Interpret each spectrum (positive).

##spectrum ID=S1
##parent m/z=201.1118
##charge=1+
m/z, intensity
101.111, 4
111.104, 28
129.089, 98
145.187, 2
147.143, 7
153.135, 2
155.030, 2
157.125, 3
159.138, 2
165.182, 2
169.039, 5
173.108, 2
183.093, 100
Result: Ion formula probably C10H17O4+. This scan alone may not settle the call. Much of the strong signal is not assigned to this ion. Eluted at 384 s.

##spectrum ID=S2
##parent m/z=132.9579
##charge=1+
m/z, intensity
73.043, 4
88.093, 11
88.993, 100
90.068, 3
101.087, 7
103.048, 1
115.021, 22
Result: Reads as inorganic or metal-containing ion. This scan alone may not settle the call. Eluted at 384 s.

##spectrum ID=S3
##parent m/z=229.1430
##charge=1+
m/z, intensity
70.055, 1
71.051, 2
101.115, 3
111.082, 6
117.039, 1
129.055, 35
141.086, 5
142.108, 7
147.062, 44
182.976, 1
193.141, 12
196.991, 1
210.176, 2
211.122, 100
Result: Composition C12H21O4+; not identified further. This scan alone may not settle the call. Much of the strong signal is not assigned to this ion. Eluted at 385 s.

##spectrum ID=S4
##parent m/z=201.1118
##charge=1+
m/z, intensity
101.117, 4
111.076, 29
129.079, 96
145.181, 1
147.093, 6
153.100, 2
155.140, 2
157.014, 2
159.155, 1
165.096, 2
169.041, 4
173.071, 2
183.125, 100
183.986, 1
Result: Ion formula probably C10H17O4+. This scan alone may not settle the call. Much of the strong signal is not assigned to this ion. Eluted at 385 s.

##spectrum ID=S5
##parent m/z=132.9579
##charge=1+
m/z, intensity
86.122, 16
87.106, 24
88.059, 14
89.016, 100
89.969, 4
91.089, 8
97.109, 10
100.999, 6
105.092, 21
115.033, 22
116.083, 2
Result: Reads as inorganic or metal-containing ion. This scan alone may not settle the call. Eluted at 386 s.

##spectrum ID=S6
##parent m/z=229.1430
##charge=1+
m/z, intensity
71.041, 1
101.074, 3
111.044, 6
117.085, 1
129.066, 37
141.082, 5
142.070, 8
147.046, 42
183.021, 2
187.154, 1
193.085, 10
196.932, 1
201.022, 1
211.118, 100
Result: Ion formula probably C12H21O4+. This scan alone may not settle the call. Much of the strong signal is not assigned to this ion. Eluted at 386 s.

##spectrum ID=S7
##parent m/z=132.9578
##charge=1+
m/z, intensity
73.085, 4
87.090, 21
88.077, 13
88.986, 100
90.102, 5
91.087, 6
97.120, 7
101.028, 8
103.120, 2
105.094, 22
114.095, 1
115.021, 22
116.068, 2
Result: Reads as inorganic or metal-containing ion. This scan alone may not settle the call. Eluted at 387 s.

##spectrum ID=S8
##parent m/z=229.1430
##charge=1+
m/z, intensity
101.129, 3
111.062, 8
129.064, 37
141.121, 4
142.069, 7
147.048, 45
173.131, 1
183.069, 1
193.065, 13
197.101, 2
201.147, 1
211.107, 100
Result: Ion formula probably C12H21O4+. This scan alone may not settle the call. Much of the strong signal is not assigned to this ion. Eluted at 387 s.

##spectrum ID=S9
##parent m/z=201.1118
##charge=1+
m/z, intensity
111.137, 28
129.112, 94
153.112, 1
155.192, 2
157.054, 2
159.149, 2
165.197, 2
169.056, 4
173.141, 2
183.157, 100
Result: Ion formula probably C10H17O4+. This scan alone may not settle the call. Much of the strong signal is not assigned to this ion. Eluted at 388 s.

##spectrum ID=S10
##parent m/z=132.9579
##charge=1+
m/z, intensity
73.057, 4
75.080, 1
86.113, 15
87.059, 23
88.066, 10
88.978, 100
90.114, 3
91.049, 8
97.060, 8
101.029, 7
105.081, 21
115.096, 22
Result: Reads as inorganic or metal-containing ion. This scan alone may not settle the call. Eluted at 388 s.

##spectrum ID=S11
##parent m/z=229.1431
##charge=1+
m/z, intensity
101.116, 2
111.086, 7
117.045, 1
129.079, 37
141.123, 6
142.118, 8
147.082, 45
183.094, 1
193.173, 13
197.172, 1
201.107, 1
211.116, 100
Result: Composition C12H21O4+; not identified further. This scan alone may not settle the call. Much of the strong signal is not assigned to this ion. Eluted at 389 s.

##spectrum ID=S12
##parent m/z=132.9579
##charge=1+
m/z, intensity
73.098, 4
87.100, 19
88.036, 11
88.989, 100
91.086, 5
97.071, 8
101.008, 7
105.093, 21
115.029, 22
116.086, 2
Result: Reads as inorganic or metal-containing ion. This scan alone may not settle the call. Eluted at 389 s.

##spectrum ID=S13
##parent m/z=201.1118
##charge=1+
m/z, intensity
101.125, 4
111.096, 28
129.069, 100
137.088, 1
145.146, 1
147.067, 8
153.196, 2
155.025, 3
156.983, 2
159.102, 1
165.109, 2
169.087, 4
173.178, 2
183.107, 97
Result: Ion formula probably C10H17O4+. This scan alone may not settle the call. Much of the strong signal is not assigned to this ion. Eluted at 390 s.

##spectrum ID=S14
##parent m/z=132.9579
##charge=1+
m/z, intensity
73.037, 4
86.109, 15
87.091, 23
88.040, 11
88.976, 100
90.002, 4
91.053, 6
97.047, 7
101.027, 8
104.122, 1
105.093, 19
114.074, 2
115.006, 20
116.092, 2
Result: Reads as inorganic or metal-containing ion. This scan alone may not settle the call. Eluted at 390 s.

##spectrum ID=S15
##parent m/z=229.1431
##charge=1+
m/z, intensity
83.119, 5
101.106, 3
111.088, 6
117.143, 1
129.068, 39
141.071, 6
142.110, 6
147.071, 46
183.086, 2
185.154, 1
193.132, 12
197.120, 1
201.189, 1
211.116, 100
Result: Ion formula probably C12H21O4+. This scan alone may not settle the call. Much of the strong signal is not assigned to this ion. Eluted at 391 s.

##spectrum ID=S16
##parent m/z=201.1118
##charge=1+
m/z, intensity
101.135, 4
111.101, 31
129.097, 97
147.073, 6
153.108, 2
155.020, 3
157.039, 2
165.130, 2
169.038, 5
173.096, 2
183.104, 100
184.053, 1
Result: Ion formula probably C10H17O4+. This scan alone may not settle the call. Eluted at 391 s.

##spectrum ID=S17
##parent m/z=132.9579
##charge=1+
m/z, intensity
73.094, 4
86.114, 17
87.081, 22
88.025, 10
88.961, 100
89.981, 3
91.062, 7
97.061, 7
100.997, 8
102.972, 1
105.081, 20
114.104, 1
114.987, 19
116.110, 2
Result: Reads as inorganic or metal-containing ion. This scan alone may not settle the call. Eluted at 391 s.

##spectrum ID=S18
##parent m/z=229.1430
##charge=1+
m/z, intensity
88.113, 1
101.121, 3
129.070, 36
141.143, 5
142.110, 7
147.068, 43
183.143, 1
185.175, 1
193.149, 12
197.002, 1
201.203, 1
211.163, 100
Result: Ion formula probably C12H21O4+. This scan alone may not settle the call. Much of the strong signal is not assigned to this ion. Eluted at 392 s.

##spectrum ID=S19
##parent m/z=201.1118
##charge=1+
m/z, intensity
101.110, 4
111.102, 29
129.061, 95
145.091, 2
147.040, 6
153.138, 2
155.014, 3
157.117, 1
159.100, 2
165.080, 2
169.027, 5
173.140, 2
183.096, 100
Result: Ion formula probably C10H17O4+. This scan alone may not settle the call. Much of the strong signal is not assigned to this ion. Eluted at 392 s.

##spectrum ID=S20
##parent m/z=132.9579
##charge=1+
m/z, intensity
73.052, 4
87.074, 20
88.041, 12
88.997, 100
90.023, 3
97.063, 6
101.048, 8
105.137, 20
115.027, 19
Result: Reads as inorganic or metal-containing ion. This scan alone may not settle the call. Eluted at 393 s.

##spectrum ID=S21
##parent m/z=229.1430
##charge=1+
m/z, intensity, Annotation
71.091, 1, 
111.087, 8, 
129.078, 38, 
141.099, 5, 
142.101, 7, 
147.052, 46, 
169.139, 1, 
183.118, 2, 
185.124, 1, 
193.123, 11, C12H17O2+ (2 H2O lost)
197.059, 2, 
200.995, 2, 
211.134, 100, C12H19O3+ (H2O lost)
Result: Ion formula probably C12H21O4+. Eluted at 393 s.

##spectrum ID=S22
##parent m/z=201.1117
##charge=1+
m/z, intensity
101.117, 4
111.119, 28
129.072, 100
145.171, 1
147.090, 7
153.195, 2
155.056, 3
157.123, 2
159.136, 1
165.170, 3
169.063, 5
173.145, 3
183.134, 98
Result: Ion formula probably C10H17O4+. This scan alone may not settle the call. Much of the strong signal is not assigned to this ion. Eluted at 394 s.

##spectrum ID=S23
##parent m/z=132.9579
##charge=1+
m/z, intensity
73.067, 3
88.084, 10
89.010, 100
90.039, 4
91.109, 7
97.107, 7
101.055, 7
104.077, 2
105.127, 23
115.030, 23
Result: Reads as inorganic or metal-containing ion. This scan alone may not settle the call. Eluted at 394 s.

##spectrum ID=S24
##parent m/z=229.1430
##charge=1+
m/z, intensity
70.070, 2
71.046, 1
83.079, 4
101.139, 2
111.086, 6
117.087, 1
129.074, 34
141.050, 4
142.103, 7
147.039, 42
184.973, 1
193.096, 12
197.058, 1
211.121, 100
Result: Ion formula probably C12H21O4+. This scan alone may not settle the call. Much of the strong signal is not assigned to this ion. Eluted at 394 s.

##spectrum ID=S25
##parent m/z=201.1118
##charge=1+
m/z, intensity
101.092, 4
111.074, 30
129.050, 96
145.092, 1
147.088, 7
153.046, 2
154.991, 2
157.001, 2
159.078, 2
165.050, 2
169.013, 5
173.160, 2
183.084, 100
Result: Ion formula probably C10H17O4+. This scan alone may not settle the call. Much of the strong signal is not assigned to this ion. Eluted at 395 s.

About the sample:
Organism: Homo sapiens
MS platform: LTQ Orbitrap Velos (Thermo Scientific)
Preparation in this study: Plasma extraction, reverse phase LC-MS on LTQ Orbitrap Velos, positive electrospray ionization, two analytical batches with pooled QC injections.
Material: maternal plasma
Study: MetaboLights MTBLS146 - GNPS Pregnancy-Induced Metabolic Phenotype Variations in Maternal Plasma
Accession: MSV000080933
